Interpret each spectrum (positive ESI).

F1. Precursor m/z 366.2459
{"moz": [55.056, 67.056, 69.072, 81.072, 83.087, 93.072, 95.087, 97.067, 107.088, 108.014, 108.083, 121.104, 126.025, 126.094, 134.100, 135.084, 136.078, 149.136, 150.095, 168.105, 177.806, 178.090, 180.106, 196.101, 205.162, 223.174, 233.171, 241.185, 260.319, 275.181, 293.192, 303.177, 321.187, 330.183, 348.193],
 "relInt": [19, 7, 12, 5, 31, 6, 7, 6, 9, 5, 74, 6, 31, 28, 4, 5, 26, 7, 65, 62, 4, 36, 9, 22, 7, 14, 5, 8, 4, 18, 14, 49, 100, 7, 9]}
Precursor loses C2H7N to 321.187, C3H9NO2 to 275.181. Observed at 4.9 min.

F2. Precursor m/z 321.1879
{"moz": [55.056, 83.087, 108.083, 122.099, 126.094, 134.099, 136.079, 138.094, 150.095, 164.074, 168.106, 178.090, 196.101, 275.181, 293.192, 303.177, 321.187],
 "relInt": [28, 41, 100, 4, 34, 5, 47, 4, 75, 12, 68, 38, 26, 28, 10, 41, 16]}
Precursor loses H2O to 303.177, CO to 293.192, CH2O2 to 275.181. Observed at 5.0 min.

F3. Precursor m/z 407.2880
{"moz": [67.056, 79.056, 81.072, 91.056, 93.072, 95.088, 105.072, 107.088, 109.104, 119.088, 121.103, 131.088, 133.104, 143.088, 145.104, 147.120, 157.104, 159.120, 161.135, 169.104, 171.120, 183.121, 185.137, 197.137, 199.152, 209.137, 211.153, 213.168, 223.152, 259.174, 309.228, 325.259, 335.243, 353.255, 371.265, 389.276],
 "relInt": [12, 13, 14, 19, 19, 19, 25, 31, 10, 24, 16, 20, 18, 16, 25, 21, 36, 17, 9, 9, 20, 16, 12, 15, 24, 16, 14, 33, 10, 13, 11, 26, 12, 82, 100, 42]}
Precursor loses H2O to 389.276, 2 H2O to 371.265. Observed at 5.3 min.

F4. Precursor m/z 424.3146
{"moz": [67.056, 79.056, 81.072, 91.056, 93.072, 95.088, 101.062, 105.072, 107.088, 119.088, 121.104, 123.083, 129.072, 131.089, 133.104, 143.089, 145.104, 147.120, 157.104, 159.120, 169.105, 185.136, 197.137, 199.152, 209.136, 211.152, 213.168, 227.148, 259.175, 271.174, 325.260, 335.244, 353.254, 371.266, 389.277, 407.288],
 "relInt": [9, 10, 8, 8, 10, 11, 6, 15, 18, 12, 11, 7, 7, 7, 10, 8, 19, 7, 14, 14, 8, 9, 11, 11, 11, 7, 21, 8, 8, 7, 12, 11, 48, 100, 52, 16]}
Precursor loses NH3 to 407.288, H2O + NH3 to 389.277. Observed at 5.3 min.

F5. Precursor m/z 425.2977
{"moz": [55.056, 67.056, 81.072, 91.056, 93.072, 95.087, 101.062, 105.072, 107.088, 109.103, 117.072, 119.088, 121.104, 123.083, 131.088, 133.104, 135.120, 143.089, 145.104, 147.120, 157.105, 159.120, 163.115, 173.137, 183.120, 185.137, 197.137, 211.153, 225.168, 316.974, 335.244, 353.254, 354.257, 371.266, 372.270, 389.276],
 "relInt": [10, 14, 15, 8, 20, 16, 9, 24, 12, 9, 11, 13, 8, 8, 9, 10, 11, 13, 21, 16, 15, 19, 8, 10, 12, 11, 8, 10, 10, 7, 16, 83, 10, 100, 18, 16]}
Precursor loses 2 H2O to 389.276, 3 H2O to 371.266. Observed at 5.5 min.

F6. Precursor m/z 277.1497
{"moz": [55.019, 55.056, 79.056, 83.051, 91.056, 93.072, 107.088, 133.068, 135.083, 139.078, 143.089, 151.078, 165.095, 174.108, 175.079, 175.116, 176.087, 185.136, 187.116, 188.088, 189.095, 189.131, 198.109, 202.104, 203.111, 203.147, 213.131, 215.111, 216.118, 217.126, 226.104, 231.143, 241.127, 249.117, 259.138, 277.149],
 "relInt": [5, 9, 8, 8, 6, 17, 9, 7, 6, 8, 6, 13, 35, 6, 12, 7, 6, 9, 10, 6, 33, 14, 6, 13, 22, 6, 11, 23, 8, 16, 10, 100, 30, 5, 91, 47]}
Precursor loses H2O to 259.138, 2 H2O to 241.127. Observed at 5.5 min.

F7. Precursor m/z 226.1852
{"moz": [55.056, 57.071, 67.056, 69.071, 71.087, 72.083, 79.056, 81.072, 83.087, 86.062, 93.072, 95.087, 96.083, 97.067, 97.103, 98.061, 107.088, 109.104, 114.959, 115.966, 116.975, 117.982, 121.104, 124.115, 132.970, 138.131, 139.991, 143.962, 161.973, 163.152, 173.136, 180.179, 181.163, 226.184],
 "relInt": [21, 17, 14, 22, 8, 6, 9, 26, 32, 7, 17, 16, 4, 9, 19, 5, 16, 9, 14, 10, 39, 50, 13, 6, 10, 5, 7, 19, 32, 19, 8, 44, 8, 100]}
Precursor loses CH3NO to 181.163, CH2O2 to 180.179. Observed at 5.5 min.

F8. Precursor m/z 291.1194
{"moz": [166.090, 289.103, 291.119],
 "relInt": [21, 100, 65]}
Ranked ion formulas (unconfirmed): C12H23N2O2S2+ (score 0.60, explains 68%). Top candidate: [M+H]+ of C12H22N2O2S2. Observed at 5.5 min.

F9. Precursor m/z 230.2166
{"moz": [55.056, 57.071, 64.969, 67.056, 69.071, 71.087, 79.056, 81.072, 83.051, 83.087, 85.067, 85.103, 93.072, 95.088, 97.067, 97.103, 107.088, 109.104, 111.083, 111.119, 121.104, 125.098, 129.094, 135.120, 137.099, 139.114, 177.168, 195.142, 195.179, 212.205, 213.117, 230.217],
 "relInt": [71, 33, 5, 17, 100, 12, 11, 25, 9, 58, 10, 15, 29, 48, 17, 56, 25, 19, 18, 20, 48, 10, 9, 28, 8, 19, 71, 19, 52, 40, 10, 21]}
Precursor loses H2O to 212.205, H2O + NH3 to 195.179. Observed at 5.6 min.

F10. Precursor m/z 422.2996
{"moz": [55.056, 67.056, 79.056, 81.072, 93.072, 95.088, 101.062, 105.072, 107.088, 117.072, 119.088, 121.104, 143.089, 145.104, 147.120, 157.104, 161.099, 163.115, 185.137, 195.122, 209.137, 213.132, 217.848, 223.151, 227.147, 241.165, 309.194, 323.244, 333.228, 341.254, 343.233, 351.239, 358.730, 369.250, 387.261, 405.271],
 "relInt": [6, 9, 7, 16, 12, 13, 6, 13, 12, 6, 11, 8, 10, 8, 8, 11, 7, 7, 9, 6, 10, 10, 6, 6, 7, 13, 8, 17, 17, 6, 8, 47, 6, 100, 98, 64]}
Precursor loses H2O + NH3 to 387.261. Ranked ion formulas (unconfirmed): C21H41N3NaO4+ (score 0.14, explains 51%). Observed at 5.7 min.

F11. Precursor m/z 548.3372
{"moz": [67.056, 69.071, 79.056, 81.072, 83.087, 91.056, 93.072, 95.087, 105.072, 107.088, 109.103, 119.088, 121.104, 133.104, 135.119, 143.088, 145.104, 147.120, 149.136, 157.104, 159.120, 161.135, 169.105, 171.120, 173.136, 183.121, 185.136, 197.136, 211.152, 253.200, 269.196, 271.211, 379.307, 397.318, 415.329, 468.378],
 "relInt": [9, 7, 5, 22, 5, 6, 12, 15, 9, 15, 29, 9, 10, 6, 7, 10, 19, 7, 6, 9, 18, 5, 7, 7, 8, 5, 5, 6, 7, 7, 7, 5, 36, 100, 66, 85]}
Best ion formula, uncertain: C27H51NO8P+. Some main peaks are unassigned, so the spectrum may be mixed. Observed at 5.7 min.

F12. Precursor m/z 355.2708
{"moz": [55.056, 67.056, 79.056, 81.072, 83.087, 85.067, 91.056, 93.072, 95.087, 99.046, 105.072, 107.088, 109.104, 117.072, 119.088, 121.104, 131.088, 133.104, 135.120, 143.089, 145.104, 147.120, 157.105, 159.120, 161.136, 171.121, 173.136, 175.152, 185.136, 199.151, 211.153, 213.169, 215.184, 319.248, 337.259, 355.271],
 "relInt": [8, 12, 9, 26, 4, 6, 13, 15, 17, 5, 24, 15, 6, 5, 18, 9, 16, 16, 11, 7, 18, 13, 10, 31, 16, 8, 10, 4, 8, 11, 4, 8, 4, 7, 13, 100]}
Precursor loses H2O to 337.259, 2 H2O to 319.248. Observed at 5.8 min.

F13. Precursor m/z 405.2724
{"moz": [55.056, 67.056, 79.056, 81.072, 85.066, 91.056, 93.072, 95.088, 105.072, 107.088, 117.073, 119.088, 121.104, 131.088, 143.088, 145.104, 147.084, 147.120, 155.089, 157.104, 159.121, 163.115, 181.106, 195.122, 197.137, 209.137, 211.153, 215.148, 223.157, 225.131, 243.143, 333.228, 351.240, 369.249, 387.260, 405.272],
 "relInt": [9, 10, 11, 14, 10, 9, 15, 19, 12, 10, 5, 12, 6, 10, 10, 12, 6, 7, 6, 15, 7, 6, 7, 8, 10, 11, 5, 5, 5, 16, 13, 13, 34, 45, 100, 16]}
Best ion formula, uncertain: C21H38N2NaO4+. Observed at 5.8 min.

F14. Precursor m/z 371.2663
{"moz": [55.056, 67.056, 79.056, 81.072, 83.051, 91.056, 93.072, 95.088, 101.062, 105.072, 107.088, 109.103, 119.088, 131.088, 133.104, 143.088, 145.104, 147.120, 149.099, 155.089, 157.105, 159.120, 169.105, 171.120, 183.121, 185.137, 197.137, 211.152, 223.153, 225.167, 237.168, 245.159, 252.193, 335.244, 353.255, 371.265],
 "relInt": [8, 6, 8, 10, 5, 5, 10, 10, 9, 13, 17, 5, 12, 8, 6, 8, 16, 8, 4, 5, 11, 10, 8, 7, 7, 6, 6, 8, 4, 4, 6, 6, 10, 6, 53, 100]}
Precursor loses H2O to 353.255, 2 H2O to 335.244. Observed at 5.9 min.

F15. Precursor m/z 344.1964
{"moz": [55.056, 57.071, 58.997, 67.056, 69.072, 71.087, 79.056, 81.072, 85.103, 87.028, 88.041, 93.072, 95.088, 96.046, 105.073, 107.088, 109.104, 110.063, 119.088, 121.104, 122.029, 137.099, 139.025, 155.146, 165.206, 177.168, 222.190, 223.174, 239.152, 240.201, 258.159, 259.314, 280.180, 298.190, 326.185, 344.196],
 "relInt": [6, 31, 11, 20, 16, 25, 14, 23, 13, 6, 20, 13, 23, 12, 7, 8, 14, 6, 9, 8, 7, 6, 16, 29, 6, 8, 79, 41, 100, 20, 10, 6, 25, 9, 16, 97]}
Precursor loses H2O to 326.185, CH2O2 + H2O to 280.180. Observed at 5.9 min.

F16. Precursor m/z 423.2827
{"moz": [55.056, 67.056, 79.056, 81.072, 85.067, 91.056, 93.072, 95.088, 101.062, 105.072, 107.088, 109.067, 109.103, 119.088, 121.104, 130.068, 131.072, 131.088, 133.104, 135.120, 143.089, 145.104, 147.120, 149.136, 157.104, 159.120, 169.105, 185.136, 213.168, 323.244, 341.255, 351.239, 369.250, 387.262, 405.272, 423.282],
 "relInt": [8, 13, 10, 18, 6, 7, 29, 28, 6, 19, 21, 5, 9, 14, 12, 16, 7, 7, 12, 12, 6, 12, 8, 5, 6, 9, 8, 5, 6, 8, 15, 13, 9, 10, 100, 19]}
Precursor loses H2O to 405.272, 2 H2O to 387.262. Observed at 6.0 min.

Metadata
Organism or sample type: Mus musculus
Instrument: Q Exactive
Project: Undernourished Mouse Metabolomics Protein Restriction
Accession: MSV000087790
